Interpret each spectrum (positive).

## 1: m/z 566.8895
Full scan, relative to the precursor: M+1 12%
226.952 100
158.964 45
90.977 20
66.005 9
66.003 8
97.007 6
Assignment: Reads as inorganic or metal-containing ion. Confidence 0.80. tR 381 s. CE 27.5.

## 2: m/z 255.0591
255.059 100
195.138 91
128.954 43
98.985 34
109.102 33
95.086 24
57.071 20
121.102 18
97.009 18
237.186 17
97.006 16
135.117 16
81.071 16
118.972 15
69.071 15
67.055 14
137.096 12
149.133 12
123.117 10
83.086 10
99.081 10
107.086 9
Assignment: No confident match or formula. The spectrum may be mixed. tR 386 s. CE 27.5.

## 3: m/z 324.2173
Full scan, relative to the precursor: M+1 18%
149.024 100 C8H5O3+
66.051 46
66.049 37
57.071 24 C4H9+
97.008 20
191.071 13
209.081 13 C11H13O4+
120.004 9
247.126 8
165.985 8
101.097 8 C6H13O+
294.912 7
221.135 7
62.968 7
88.086 7
169.842 7
Assignment: Tentative composition C18H30NO4+. This scan alone may not settle the call. Confidence 0.71. tR 380 s. CE 27.5.

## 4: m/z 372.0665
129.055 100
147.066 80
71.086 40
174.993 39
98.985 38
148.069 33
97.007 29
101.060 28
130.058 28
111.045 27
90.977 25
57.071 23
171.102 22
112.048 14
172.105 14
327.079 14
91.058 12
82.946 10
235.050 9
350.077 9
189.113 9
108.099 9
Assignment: Low-mass fragments fit 171.102 C9H15O3+, 147.066 C6H11O4+, 129.055 C6H9O3+, 111.045 C6H7O2+, 101.060 C5H9O2+. The spectrum may be mixed. tR 381 s. CE 27.5.

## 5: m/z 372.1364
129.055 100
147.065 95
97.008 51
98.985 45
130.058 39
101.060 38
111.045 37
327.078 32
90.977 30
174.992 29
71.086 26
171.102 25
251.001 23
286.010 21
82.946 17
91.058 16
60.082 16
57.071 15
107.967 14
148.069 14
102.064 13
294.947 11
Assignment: Ranked ion formulas (unconfirmed): C20H23NO4P+ 0.43. Mass differences fit C2H7N to 327.078. Low-mass fragments fit 171.102 C9H15O3+, 147.065 C6H11O4+, 129.055 C6H9O3+, 111.045 C6H7O2+, 101.060 C5H9O2+. The spectrum may be mixed. tR 379 s. CE 27.5.

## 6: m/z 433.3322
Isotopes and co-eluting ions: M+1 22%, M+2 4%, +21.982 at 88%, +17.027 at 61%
71.086 100 C5H11+
85.102 63 C6H13+
149.024 42 C8H5O3+
57.071 38 C4H9+
97.007 18
90.977 17
164.921 11
209.081 11 C11H13O4+
158.965 10
222.879 9
403.236 8
161.083 5
90.926 5
306.076 5
68.987 5
88.939 5
83.940 5
64.972 5
Assignment: Ion C27H45O4+, likely [M+H]+ of C27H44O4; structure open. This scan alone may not settle the call. Confidence 0.73. tR 386 s. CE 27.5.
Structure candidates for C27H44O4 [M+H]+, most likely first: CC(CCCOC(=O)c1ccccc1C(=O)OCCC(C)CC(C)(C)C)CC(C)(C)C (in silico): 0.05; 2-O-decyl 1-O-nonyl benzene-1,2-dicarboxylate, CCCCCCCCCCOC(=O)c1ccccc1C(=O)OCCCCCCCCC: 0.05; not listed: 0.90

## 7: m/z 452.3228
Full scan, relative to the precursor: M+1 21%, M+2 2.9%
89.060 100 C4H9O2+
163.133 77 C8H19O3+ (*OCCOCCOCCCC)
155.071 56 C8H11O3+
145.123 51 C8H17O2+ (*CCOCCOCCCC)
133.086 45 C6H13O3+
317.196 26
239.150 25 C10H23O6+
217.107 22 C10H17O5+
107.071 14 C4H11O3+
149.118 14 C7H17O3+
157.087 14 C8H13O3+
255.160 13
97.007 11
177.113 8 C8H17O4+
57.071 7 C4H9+ (*CCCC)
101.097 6 C6H13O+ (*CCOCCCC)
151.097 6 C6H15O4+
261.134 6
71.086 6 C5H11+
248.883 6
173.081 5 C8H13O4+
111.045 5 C6H7O2+
Assignment: [M+NH4]+ of C22H42O8, probably Bis[2-(2-butoxyethoxy)ethyl] hexandioate, CCCCOCCOCCOC(=O)CCCCC(=O)OCCOCCOCCCC. Confidence 0.71. tR 383 s. CE 27.5.
Structure candidates for C22H42O8 [M+NH4]+, most likely first: Bis[2-(2-butoxyethoxy)ethyl] hexandioate, CCCCOCCOCCOC(=O)CCCCC(=O)OCCOCCOCCCC: 0.71; not listed: 0.29

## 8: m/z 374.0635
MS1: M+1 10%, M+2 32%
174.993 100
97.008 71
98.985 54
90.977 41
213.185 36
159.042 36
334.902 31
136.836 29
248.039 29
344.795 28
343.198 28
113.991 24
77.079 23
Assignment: Reads as inorganic or metal-containing ion. This scan alone may not settle the call. Confidence 0.78. tR 386 s. CE 27.5.

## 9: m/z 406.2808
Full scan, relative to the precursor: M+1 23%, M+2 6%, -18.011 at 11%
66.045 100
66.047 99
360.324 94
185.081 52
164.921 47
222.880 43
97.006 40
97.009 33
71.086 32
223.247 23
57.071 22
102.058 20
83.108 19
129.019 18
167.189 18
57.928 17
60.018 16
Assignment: Tentative composition C20H40NO7+. This spectrum alone may not be enough to confirm it. Some main peaks are unassigned, so the spectrum may be mixed. tR 384 s. CE 27.5.

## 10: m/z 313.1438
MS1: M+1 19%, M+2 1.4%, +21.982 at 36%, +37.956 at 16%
91.055 100 C7H7+
149.024 30 C8H5O3+
159.021 10
209.081 8 C11H13O4+
215.084 7
191.071 4 C11H11O3+
59.050 4 C3H7O+
57.071 3
275.141 3
Assignment: [M+H]+ of C19H20O4; probably Benzyl butyl phthalate, CCCCOC(=O)c1ccccc1C(=O)OCc1ccccc1 or a near isomer. Class: Benzene and substituted derivatives. Confidence 0.83. tR 382 s. CE 27.5.
Structure candidates for C19H20O4 [M+H]+, most likely first: Benzyl butyl phthalate, CCCCOC(=O)c1ccccc1C(=O)OCc1ccccc1: 0.83; not listed: 0.17

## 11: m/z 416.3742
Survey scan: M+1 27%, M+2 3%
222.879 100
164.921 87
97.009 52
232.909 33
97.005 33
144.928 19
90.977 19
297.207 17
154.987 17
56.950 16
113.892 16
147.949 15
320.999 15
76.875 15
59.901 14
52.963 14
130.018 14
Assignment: Tentative composition C24H50NO4+. This scan alone may not settle the call. Some main peaks are unassigned, so the spectrum may be mixed. tR 385 s. CE 27.5.

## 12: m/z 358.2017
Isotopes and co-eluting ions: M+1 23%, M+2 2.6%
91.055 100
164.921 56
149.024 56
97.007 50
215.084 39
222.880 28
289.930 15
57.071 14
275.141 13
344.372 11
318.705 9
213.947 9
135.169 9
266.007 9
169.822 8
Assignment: Tentative composition C21H28NO4+. This spectrum alone may not be enough to confirm it. Some main peaks are unassigned, so the spectrum may be mixed. tR 380 s. CE 27.5.

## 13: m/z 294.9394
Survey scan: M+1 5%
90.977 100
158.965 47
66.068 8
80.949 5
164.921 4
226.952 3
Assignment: Reads as inorganic or metal-containing ion. Confidence 0.80. tR 382 s. CE 27.5.

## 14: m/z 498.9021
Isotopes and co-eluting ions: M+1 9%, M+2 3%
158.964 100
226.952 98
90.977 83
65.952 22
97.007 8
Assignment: Likely salt cluster ion: C7H3O10F6Na6+. Confidence 0.96. tR 380 s. CE 27.5.

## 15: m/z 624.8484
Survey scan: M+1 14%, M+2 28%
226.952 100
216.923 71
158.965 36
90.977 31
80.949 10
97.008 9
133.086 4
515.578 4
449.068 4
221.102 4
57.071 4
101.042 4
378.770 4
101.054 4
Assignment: Reads as inorganic or metal-containing ion. Confidence 0.80. tR 381 s. CE 27.5.

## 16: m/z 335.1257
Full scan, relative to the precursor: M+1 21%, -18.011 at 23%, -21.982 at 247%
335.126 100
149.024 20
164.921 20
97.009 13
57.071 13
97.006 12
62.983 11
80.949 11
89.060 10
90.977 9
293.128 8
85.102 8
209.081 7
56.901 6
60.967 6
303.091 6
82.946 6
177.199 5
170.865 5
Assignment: Ion formula C19H20NaO4+; adduct and structure open. Another ion of the same compound would help confirm this. tR 377 s. CE 27.5.

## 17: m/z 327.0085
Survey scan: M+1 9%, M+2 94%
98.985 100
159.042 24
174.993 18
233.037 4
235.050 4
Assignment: Tentative composition C9H19Cl3O4P+. tR 382 s. CE 27.5.

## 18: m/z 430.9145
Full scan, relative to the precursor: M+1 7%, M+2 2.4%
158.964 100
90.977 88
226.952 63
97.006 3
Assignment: Likely salt cluster ion: C6H6O12Na7+. Confidence 0.84. tR 377 s. CE 27.5.

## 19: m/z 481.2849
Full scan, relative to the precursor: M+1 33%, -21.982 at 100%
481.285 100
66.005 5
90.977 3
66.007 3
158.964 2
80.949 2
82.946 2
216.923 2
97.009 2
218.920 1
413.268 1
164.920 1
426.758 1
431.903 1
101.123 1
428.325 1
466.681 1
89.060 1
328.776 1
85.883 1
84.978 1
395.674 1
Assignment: Tentative composition C28H43NaO3P+. Another ion of the same compound would help confirm this. tR 380 s. CE 27.5.

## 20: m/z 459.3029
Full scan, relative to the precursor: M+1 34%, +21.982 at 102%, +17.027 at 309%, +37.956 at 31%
347.178 100 C20H28O3P+
291.115 56 C16H20O3P+
407.236 28
235.052 15 C12H12O3P+
351.173 10
57.071 8 C4H9+
403.241 5 C24H36O3P+ (loss of C4H8)
Assignment: Tentatively bis(2,4-ditert-butylphenyl) hydrogen phosphite, CC(C)(C)c1ccc(OP(O)Oc2ccc(C(C)(C)C)cc2C(C)(C)C)c(C(C)(C)C)c1 (C28H43O3P, [M+H]+). Class: Benzene and substituted derivatives. Confidence 0.60. tR 377 s. CE 27.5.
Structure candidates for C28H43O3P [M+H]+, most likely first: bis(2,4-ditert-butylphenyl) hydrogen phosphite, CC(C)(C)c1ccc(OP(O)Oc2ccc(C(C)(C)C)cc2C(C)(C)C)c(C(C)(C)C)c1: 0.60; not listed: 0.40

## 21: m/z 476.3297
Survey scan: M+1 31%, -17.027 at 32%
347.178 100 C20H28O3P+
403.241 26 C24H36O3P+ (loss of C4H11N)
407.235 25
291.115 16 C16H20O3P+
463.298 10
459.303 4 C28H44O3P+ (loss of NH3)
351.173 3
Assignment: Tentatively bis(2,4-ditert-butylphenyl) hydrogen phosphite, CC(C)(C)c1ccc(OP(O)Oc2ccc(C(C)(C)C)cc2C(C)(C)C)c(C(C)(C)C)c1 (C28H43O3P, [M+NH4]+). Class: Benzene and substituted derivatives. Confidence 0.57. tR 385 s. CE 27.5.
Structure candidates for C28H43O3P [M+NH4]+, most likely first: bis(2,4-ditert-butylphenyl) hydrogen phosphite, CC(C)(C)c1ccc(OP(O)Oc2ccc(C(C)(C)C)cc2C(C)(C)C)c(C(C)(C)C)c1: 0.57; not listed: 0.43

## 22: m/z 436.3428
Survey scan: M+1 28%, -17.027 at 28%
149.024 100 C8H5O3+
167.034 29 C8H7O4+
71.086 29 C5H11+
232.908 19
209.081 17 C11H13O4+
57.071 15 C4H9+
191.071 14 C11H11O3+
164.921 11
300.896 4
Assignment: Tentatively Diisononyl phthalate, CC(C)CCCCCCOC(=O)c1ccccc1C(=O)OCCCCCCC(C)C or a related isomer (C26H42O4, [M+NH4]+). Class: Benzene and substituted derivatives. Confidence 0.68. tR 379 s. CE 27.5.
Structure candidates for C26H42O4 [M+NH4]+, most likely first: Diisononyl phthalate, CC(C)CCCCCCOC(=O)c1ccccc1C(=O)OCCCCCCC(C)C: 0.27; 3-O-pentadecyl 1-O-propyl benzene-1,3-dicarboxylate, CCCCCCCCCCCCCCCOC(=O)c1cccc(C(=O)OCCC)c1: 0.03; Dinonyl phthalate, CCCCCCCCCOC(=O)c1ccccc1C(=O)OCCCCCCCCC: 0.03; Octyl decyl phthalate, CCCCCCCCCCOC(=O)c1ccccc1C(=O)OCCCCCCCC: 0.03; not listed: 0.64

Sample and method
Organism: Homo sapiens
MS platform: Thermo Q Exactive Orbitrap
Run details: strain: TERT-hWA; method: ACN phase; reversed phase C18; positive mode; extract: ACN phase; treatment: adipogenic differentiation cocktail; time: day 19; material: Adipocyte spheroids
Project: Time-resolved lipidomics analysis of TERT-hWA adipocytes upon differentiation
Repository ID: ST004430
